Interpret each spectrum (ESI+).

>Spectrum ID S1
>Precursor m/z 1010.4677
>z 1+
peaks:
  995.464 13
  994.454 52 [C45H72NO23+ loss of CH4]
  993.453 73 [C46H73O23+ loss of NH3]
  606.286 12
  605.279 40
  561.250 18
  433.206 52
  390.184 22
  389.180 116
  345.154 40 [C16H25O8+]
  261.133 26
  218.110 29
  217.107 276 [C10H17O5+]
  199.096 39
  174.084 38
  173.081 429
  156.074 77
  155.070 999
  129.091 15
  129.055 52 [C6H9O3+]
  127.076 45 [C7H11O2+]
  113.060 20
  111.044 166 [C6H7O2+]
  103.076 12
  101.060 28
  89.024 12
  83.086 18
  83.050 67 [C5H7O+]
Interpretation: Tentative composition C46H76NO23+. Confidence 0.58. It comes off at 357 s.

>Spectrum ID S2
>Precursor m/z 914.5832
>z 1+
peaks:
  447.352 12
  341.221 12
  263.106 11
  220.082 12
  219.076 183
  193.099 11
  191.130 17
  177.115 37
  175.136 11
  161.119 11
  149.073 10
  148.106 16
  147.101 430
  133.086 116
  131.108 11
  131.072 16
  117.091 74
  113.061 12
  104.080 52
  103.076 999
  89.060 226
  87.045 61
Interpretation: Low-mass fragments fit 89.060 C4H9O2+, 87.045 C4H7O2+. It comes off at 236 s.

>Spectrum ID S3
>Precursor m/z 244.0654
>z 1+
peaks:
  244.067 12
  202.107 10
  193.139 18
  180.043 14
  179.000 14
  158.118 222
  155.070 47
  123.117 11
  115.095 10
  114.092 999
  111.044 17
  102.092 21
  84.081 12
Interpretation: Candidate ion formulas, none certain: C6H14NO9+ 0.16; C10H14NO4S+ 0.11. It comes off at 60 s.

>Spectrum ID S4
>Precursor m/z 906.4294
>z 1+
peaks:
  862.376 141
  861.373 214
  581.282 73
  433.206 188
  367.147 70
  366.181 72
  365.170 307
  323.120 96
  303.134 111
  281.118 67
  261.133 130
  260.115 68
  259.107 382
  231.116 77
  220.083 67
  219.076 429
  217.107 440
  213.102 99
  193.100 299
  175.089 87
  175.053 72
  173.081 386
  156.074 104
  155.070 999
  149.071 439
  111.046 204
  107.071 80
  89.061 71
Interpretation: Neutral losses: C2H7N to 861.373. Low-mass fragments fit 107.071 C4H11O3+, 89.061 C4H9O2+. It comes off at 316 s.

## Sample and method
Organism or sample type: Homo sapiens
Instrument: Q Exactive
Study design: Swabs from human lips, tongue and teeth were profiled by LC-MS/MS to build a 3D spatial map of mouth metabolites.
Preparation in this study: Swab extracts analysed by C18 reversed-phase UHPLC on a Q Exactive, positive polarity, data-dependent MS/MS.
Method: C18 RP-UHPLC, Q Exactive, positive mode
Material: mouth swab
Dataset: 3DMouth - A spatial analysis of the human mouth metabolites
Tags: Human, Swab, Mouth, Teeth
